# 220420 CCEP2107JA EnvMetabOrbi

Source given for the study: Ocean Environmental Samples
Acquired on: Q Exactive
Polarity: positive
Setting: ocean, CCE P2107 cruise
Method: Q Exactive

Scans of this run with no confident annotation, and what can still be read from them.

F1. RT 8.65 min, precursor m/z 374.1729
303.159: 100, 243.138: 90 C16H19O2+, 271.133: 67 C14H22ClNO2+•, 321.170: 67, 229.123: 62 C15H17O2+, 261.149: 27 C16H21O3+, 201.128: 25 C14H17O+, 149.096: 16 C10H13O+, 223.132: 14 C13H19O3+, 247.133: 13 C15H19O3+, 167.107: 12 C10H15O2+, 225.129: 12, 211.113: 11 C12H18ClN+•, 325.167: 10
What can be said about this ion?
Tentative composition C18H29ClNO5+. Another ion of the same compound would help confirm this. Confidence 0.72.

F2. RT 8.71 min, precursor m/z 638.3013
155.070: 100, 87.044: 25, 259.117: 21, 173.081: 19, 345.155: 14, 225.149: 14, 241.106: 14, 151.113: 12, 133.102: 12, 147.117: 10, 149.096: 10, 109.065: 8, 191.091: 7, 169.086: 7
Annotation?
By mass alone: 173.081 C8H13O4+, 169.086 C9H13O3+, 155.070 C8H11O3+, 149.096 C10H13O+, 147.117 C11H15+, 109.065 C7H9O+, 87.044 C4H7O2+.

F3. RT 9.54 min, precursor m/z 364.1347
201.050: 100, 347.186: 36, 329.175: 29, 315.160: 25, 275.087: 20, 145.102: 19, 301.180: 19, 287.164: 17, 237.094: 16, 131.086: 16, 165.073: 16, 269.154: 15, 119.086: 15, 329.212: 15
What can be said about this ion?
By mass alone: 131.086 C10H11+, 119.086 C9H11+.

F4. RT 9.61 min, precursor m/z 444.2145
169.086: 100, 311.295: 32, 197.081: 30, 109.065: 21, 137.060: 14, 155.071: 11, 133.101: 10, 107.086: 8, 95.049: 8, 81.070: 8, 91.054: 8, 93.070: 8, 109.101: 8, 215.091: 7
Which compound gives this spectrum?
By mass alone: 169.086 C9H13O3+, 155.071 C8H11O3+, 137.060 C8H9O2+, 109.101 C8H13+, 109.065 C7H9O+, 107.086 C8H11+, 95.049 C6H7O+, 93.070 C7H9+, 91.054 C7H7+, 81.070 C6H9+.

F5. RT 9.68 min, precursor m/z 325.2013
209.117: 100 C12H17O3+, 237.112: 72 C13H17O4+ (C5H12O lost), 293.070: 46, 307.192: 36, 293.175: 30 C17H25O4+ (CH4O lost), 265.181: 28 C16H25O3+ (C2H4O2 lost), 155.107: 26 C9H15O2+, 265.075: 22, 107.086: 21 C8H11+, 109.065: 21 C7H9O+, 279.196: 21 C17H27O3+ (CH2O2 lost), 95.086: 18 C7H11+, 121.101: 16 C9H13+, 171.117: 16 C13H15+
What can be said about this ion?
Likely formula C18H28O5 ([M+H]+, ion C18H29O5+). Confidence 0.83.

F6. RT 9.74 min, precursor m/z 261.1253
151.112: 100 C10H15O+, 133.101: 87, 147.117: 80 C11H15+, 207.138: 23 C13H19O2+ (H3ClO lost), 225.149: 20 C13H21O3+ (HCl lost), 175.112: 19 C12H15O+ (CH7ClO2 lost), 105.070: 18 C8H9+, 93.070: 14 C7H9+, 91.054: 13 C7H7+, 169.086: 13 C9H13O3+ (C4H9Cl lost), 193.122: 13 C12H17O2+ (CH5ClO lost), 109.065: 12 C7H9O+, 131.086: 9 C10H11+, 165.128: 8 C11H17O+ (C2H5ClO2 lost)
Identity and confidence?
Tentative composition C13H22ClO3+. Confidence 0.56.

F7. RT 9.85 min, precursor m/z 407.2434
225.149: 100 C13H21O3+, 151.112: 78 C10H15O+, 133.101: 52, 147.117: 47 C11H15+, 357.207: 44 C22H29O4+ (CH6O2 lost), 207.138: 34 C13H19O2+, 301.180: 22 C19H25O3+, 175.112: 16 C12H15O+, 287.129: 14, 329.211: 14 C21H29O3+ (C2H6O3 lost), 93.070: 13 C7H9+, 169.086: 13 C9H13O3+, 193.123: 13 C12H17O2+, 131.086: 12 C10H11+
Identity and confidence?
Tentative composition C23H35O6+. Confidence 0.57.
Structure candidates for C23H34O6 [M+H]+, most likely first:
Tetrahydrocortisone-21-acetate, CC(=O)OCC(=O)C1(O)CCC2C3CCC4CC(O)CCC4(C)C3C(=O)CC21C, p=0.11
other, p=0.89

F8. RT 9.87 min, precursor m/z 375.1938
205.123: 100 C13H17O2+, 107.086: 96 C8H11+, 357.206: 95, 133.101: 73, 119.086: 68 C9H11+, 343.157: 65, 151.112: 63 C10H15O+, 233.117: 62, 145.101: 61, 95.086: 59 C7H11+, 251.127: 59, 109.101: 58 C8H13+, 283.169: 58, 149.060: 57 C9H9O2+
Best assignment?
Tentative composition C19H32ClO5+. Another ion of the same compound would help confirm this. Confidence 0.73.

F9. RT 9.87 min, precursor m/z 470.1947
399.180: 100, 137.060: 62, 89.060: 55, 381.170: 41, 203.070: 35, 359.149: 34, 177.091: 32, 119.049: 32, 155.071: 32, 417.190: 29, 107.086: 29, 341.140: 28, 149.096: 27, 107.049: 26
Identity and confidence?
By mass alone: 155.071 C8H11O3+, 149.096 C10H13O+, 137.060 C8H9O2+, 107.086 C8H11+, 107.049 C7H7O+, 89.060 C4H9O2+. Possible markers: 89.060 (polyethylene glycol unit).

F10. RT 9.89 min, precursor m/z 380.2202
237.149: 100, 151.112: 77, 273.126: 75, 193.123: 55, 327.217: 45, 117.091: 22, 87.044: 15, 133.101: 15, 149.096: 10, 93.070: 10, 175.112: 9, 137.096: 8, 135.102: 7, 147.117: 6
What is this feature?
By mass alone: 151.112 C10H15O+, 149.096 C10H13O+, 147.117 C11H15+, 137.096 C9H13O+, 135.102 C6H15O3+, 117.091 C6H13O2+, 93.070 C7H9+, 87.044 C4H7O2+.

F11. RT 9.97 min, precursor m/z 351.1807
241.123: 100 C16H17O2+, 315.159: 90 C19H23O4+ (2 H2O lost), 131.086: 61 C10H11+, 107.086: 53 C8H11+, 149.096: 49 C10H13O+, 145.101: 48, 283.133: 43 C18H19O3+ (CH8O3 lost), 95.049: 39 C6H7O+, 93.070: 38 C7H9+, 133.101: 36, 109.101: 36 C8H13+, 95.086: 36 C7H11+, 255.138: 34 C17H19O2+ (C2H8O4 lost), 121.101: 32 C9H13+
Which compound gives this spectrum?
Tentative composition C19H27O6+. Confidence 0.79.

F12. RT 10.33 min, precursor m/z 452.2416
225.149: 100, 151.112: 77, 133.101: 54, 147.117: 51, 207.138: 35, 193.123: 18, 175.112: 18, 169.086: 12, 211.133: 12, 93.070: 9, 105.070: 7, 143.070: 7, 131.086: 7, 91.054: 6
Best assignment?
By mass alone: 169.086 C9H13O3+, 151.112 C10H15O+, 147.117 C11H15+, 143.070 C7H11O3+, 131.086 C10H11+, 105.070 C8H9+, 93.070 C7H9+, 91.054 C7H7+. Formula candidates: C20H39NO8P+ (score 0.12, explains 100%).

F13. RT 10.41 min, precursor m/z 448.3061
93.070: 100 C7H9+, 153.091: 92 C9H13O2+, 279.211: 72, 273.185: 66 C18H25O2+, 199.149: 62 C15H19+, 339.233: 46 C23H31O2+, 151.112: 43 C10H15O+, 381.245: 36, 307.207: 35, 337.217: 35 C23H29O2+, 133.102: 34, 221.117: 31 C13H17O3+, 263.182: 30, 147.117: 29 C11H15+
What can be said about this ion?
Tentative composition C26H42NO5+. Confidence 0.85.

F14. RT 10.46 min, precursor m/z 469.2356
451.226: 100 C26H36KO4+ (H2O lost), 377.188: 86 C23H30KO2+ (C3H8O3 lost), 177.032: 75 C8H10KO2+, 345.162: 65, 147.117: 62 C11H15+, 133.101: 59, 113.060: 45 C6H9O2+, 93.070: 39 C7H9+, 359.178: 34 C23H28KO+, 153.091: 32 C9H13O2+, 419.199: 26 C25H32KO3+ (CH6O2 lost), 185.133: 25 C14H17+, 303.150: 23, 207.138: 23 C13H19O2+
Annotation?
Tentative composition C26H38KO5+. Another ion of the same compound would help confirm this. Confidence 0.70.

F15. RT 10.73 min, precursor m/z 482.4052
89.060: 100, 133.086: 69, 301.060: 41, 465.379: 34 C25H53O7+ (NH3 lost), 283.176: 29 C12H27O7+, 223.064: 28, 85.101: 24 C6H13+, 225.062: 21, 299.059: 20, 177.113: 19, 227.041: 16, 225.043: 13, 300.062: 13, 357.070: 12
Which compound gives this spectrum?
Likely formula C25H52O7 ([M+NH4]+, ion C25H56NO7+). Likely class: Organooxygen compounds. A better scan would help confirm this. Confidence 0.93.
Structure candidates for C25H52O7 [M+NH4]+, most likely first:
CCCCCCCCCCCCCOCCOCCOCCOCCOCCOCCO, p=0.30
CC(C)CCCCCCCCCCOCCOCCOCCOCCOCCOCCO, p=0.08
other, p=0.62

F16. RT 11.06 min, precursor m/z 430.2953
339.232: 100 C23H31O2+ (C3H9NO2 lost), 263.180: 36, 265.195: 33 C20H25+, 381.243: 33 C25H33O3+ (CH7NO lost), 337.217: 28 C23H29O2+ (C3H11NO2 lost), 307.206: 12, 413.269: 5 C26H37O4+ (NH3 lost), 430.297: 3 C26H40NO4+ (precursor), 313.837: 2, 313.874: 2, 337.178: 2, 313.908: 2
Which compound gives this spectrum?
Tentative composition C26H40NO4+. Confidence 0.73.

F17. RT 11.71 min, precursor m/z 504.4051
184.097: 100 C9H14NO3+, 166.087: 75 C9H12NO2+, 106.065: 68 C7H8N+, 504.406: 15 C31H54NO4+ (precursor), 167.071: 10, 149.060: 6 C9H9O2+, 93.070: 5 C7H9+, 313.878: 4, 105.070: 4, 313.947: 4, 124.076: 4, 107.049: 3, 121.065: 3, 313.834: 3
Best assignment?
Tentative composition C31H54NO4+. Confidence 0.63.

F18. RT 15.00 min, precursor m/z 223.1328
149.024: 100, 149.096: 41 C10H13O+ (C3H6O2 lost), 131.086: 25 C10H11+ (C3H8O3 lost), 163.112: 25 C11H15O+ (C2H4O2 lost), 223.132: 21 C13H19O3+ (precursor), 177.055: 19, 145.101: 19, 205.123: 12 C13H17O2+ (H2O lost), 163.076: 11 C10H11O2+ (C3H8O lost), 107.086: 11 C8H11+, 121.101: 10 C9H13+, 135.080: 9 C9H11O+ (C4H8O2 lost), 191.107: 9 C12H15O2+ (CH4O lost), 121.065: 8 C8H9O+
What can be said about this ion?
Composition C13H19O3+; not identified further. Confidence 1.00.

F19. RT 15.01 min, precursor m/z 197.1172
179.107: 100 C11H15O2+ (H2O lost), 197.117: 83 C11H17O3+ (precursor), 137.060: 52 C8H9O2+ (C3H8O lost), 135.117: 49 C10H15+ (CH2O3 lost), 133.101: 37, 107.086: 37 C8H11+ (C3H6O3 lost), 161.096: 31 C11H13O+ (2 H2O lost), 109.065: 28 C7H9O+ (C4H8O2 lost), 180.088: 23, 165.055: 23, 123.080: 20 C8H11O+ (C3H6O2 lost), 137.096: 20 C9H13O+ (C2H4O2 lost), 93.070: 17 C7H9+, 81.070: 14 C6H9+
Which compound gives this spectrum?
[M+H]+ of C11H16O3; best candidate, uncertain: Loliolide, CC1(C)CC(O)CC2(C)OC(=O)C=C12. Confidence 0.61.
Structure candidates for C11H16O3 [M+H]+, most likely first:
Loliolide, CC1(C)CC(O)CC2(C)OC(=O)C=C12, p=0.61
other, p=0.39
